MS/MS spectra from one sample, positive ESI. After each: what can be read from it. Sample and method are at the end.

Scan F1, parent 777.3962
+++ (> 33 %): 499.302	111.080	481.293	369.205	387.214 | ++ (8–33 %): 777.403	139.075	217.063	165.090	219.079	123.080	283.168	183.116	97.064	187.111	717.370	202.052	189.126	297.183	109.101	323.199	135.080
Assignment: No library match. No formula scored well. Fragments with one fitting formula: 135.080 C9H11O+, 123.080 C8H11O+, 111.080 C7H11O+, 109.101 C8H13+, 97.064 C6H9O+. It comes off at 3.5 min.

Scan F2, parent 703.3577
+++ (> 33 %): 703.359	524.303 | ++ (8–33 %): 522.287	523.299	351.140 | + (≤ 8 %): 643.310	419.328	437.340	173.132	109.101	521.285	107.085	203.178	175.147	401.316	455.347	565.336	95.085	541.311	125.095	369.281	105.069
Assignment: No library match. No formula scored well. Fragments with one fitting formula: 173.132 C13H17+, 109.101 C8H13+, 107.085 C8H11+. It comes off at 3.3 min.

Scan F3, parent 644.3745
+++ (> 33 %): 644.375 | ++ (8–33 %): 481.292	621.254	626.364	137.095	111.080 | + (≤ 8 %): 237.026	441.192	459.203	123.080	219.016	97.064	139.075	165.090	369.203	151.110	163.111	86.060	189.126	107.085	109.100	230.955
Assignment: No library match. No formula scored well. Mass differences fit H2O to 626.364. Fragments with one fitting formula: 163.111 C11H15O+, 137.095 C9H13O+, 123.080 C8H11O+, 111.080 C7H11O+, 109.100 C8H13+, 107.085 C8H11+, 97.064 C6H9O+, 86.060 C4H8NO+. It comes off at 3.2 min.

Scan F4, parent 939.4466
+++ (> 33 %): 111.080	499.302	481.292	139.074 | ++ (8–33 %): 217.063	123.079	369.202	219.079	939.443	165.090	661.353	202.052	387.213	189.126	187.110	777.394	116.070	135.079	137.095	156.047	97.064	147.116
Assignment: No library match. No formula scored well. Mass differences fit C6H10O5 to 777.394. Fragments with one fitting formula: 147.116 C11H15+, 137.095 C9H13O+, 123.079 C8H11O+, 116.070 C5H10NO2+, 111.080 C7H11O+, 97.064 C6H9O+. It comes off at 3.1 min.

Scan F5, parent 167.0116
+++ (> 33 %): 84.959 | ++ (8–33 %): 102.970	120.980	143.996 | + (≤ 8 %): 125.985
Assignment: Reads as inorganic or metal-containing ion. (p = 0.80). It comes off at 3.3 min.

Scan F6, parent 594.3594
+++ (> 33 %): 499.302 [C30H43O6+ (C2H9NO3 lost)]	111.080 [C7H11O+] | ++ (8–33 %): 481.292 [C30H41O5+ (C2H11NO4 lost)]	387.215 [C23H31O5+]	139.074 [C8H11O2+]	369.205	165.090 [C10H13O2+]	183.115 [C14H15+] | + (≤ 8 %): 341.210 [C22H29O3+]	123.080 [C8H11O+]	323.198 [C22H27O2+]	297.184 [C20H25O2+]	283.168 [C19H23O2+]	135.080 [C9H11O+]	113.095 [C7H13O+]	405.225 [C23H33O6+ (C9H19NO3 lost)]	343.187	327.193 [C21H27O3+]	97.064 [C6H9O+]	187.111 [C13H15O+]	161.096 [C11H13O+]	171.116 [C13H15+]
Assignment: [M+NH4]+ of C32H48O9; a weak lead is CC(=O)OC(C)(C)C=CC(=O)C(C)(O)C1C(O)CC2(C)C3C(O)C=C4C(CC(O)C(O)C4(C)C)C3(C)C(=O)CC12C or something close to it. Likely class: Steroids and steroid derivatives. (p = 0.50). It comes off at 3.6 min.
Candidates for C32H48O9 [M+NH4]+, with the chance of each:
0.34 CC(=O)OC(C)(C)C=CC(=O)C(C)(O)C1C(O)CC2(C)C3C(O)C=C4C(CC(O)C(O)C4(C)C)C3(C)C(=O)CC12C
0.05 CC(=O)OC1C(C(C)(O)C(=O)C=CC(C)(C)O)C2(C)CC(=O)C3(C)C4CC(O)C(O)C(C)(C)C4=CCC3C2(C)C1O
0.04 CC(=O)OC(C)(C)C=CC(=O)C(C)(O)C1C(O)CC2(C)C3CC=C(C(C)C)C(CC(=O)CO)C3(CO)C(=O)CC12C
0.04 CC(=O)OC1C(O)C(C(C)(O)C(=O)C=CC(C)(C)O)C2(C)CC(=O)C3(C)C4CC(O)C(O)C(C)(C)C4=CCC3C12C
0.53 none of these

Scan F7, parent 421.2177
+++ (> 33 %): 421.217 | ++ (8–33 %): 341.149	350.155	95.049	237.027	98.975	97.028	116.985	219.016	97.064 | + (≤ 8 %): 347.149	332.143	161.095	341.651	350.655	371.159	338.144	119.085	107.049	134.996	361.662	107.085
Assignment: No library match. No formula scored well. Fragments with one fitting formula: 119.085 C9H11+, 107.085 C8H11+, 107.049 C7H7O+, 97.064 C6H9O+, 97.028 C5H5O2+, 95.049 C6H7O+. It comes off at 3.4 min.

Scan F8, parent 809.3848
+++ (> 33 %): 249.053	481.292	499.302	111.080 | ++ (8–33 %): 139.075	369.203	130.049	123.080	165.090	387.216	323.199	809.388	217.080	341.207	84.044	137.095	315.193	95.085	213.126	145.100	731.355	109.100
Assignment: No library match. No formula scored well. Fragments with one fitting formula: 145.100 C11H13+, 139.075 C8H11O2+, 130.049 C5H8NO3+, 123.080 C8H11O+, 111.080 C7H11O+, 109.100 C8H13+, 95.085 C7H11+, 84.044 C4H6NO+. It comes off at 3.5 min.

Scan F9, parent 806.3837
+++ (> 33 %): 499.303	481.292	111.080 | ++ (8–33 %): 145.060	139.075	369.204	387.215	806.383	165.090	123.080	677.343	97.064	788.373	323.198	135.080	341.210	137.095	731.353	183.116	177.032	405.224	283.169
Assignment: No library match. No formula scored well. Mass differences fit H2O to 788.373, C2H5NO2 to 731.353, C5H7NO3 to 677.343. Fragments with one fitting formula: 145.060 C5H9N2O3+, 137.095 C9H13O+, 135.080 C9H11O+, 123.080 C8H11O+, 111.080 C7H11O+, 97.064 C6H9O+. It comes off at 3.4 min.

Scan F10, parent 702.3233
+++ (> 33 %): 523.299	521.284	702.324 [precursor] | ++ (8–33 %): 642.304 [C33H49NNaO8S+ (C2H4O2 lost)] | + (≤ 8 %): 564.327	111.080	141.992
Assignment: Tentative composition C35H53NNaO10S+. (p = 0.64). It comes off at 3.4 min.

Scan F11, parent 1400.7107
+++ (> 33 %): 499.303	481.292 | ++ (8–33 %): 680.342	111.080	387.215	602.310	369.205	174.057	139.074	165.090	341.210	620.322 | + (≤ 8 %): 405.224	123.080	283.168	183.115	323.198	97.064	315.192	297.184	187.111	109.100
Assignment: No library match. No formula scored well. Fragments with one fitting formula: 123.080 C8H11O+, 111.080 C7H11O+. It comes off at 3.4 min.

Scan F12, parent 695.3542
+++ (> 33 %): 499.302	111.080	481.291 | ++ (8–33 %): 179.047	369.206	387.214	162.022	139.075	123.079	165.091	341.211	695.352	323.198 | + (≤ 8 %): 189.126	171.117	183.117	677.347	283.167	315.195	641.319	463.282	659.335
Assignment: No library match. No formula scored well. Fragments with one fitting formula: 139.075 C8H11O2+, 123.079 C8H11O+, 111.080 C7H11O+. It comes off at 3.0 min.

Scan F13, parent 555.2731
+++ (> 33 %): 555.274 [precursor]	335.093 [C11H20NaO10+] | ++ (8–33 %): 333.077 [C11H18NaO10+] | + (≤ 8 %): 275.073	107.049	237.052	343.093	203.051	466.517	292.902	538.845	109.951	431.993	232.082	143.848	186.860	170.953
Assignment: Ion C26H44NaO11+, likely [M+Na]+ of C26H44O11; structure open. (p = 0.86). It comes off at 3.1 min.

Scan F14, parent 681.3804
+++ (> 33 %): 113.095 [C7H13O+]	483.308 [C30H43O5+ (C6H14O7 lost)]	501.318 [C30H45O6+ (C6H12O6 lost)] | ++ (8–33 %): 465.295	167.106 [C10H15O2+]	95.085 [C7H11+]	149.095 [C10H13O+]	123.080 [C8H11O+]	185.116 [C10H17O3+]	141.090 [C8H13O2+]	189.127 [C13H17O+] | + (≤ 8 %): 145.101 [C11H13+]	147.116 [C11H15+]	484.313	405.278	423.283	175.111 [C12H15O+]	283.169 [C19H23O2+]	121.101 [C9H13+]	187.111 [C13H15O+]	199.146 [C15H19+]	163.111 [C11H15O+]
Assignment: [M+H]+ of C36H56O12; a weak lead is CC(C)(O)CCC(=O)C(C)(O)C1C(O)CC2(C)C3CC=C4C(CC(OC5OC(CO)C(O)C(O)C5O)C(=O)C4(C)C)C3(C)C(=O)CC12C or something close to it. Likely class: Steroids and steroid derivatives. (p = 0.51). It comes off at 3.2 min.

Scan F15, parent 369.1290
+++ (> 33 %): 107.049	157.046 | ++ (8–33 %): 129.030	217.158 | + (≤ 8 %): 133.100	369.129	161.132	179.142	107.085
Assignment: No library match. Tentative formulas, best first: C19H22NaO6+ (94% of fragment height). Fragments with one fitting formula: 133.100 C10H13+, 107.049 C7H7O+. It comes off at 3.5 min.

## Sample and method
Sample origin: Cucumis melo
Mass spectrometer: Q Exactive
Preparation in this study: Radicles extracted with methanol; C18 UHPLC (Kinetex 50x2 mm) with water/acetonitrile + 0.1% formic acid gradient; Q-Exactive positive-mode data-dependent MS/MS.
Treatment: TasA
Material: seed radicle
Data set: Bacterized roots 3 (missing samples)
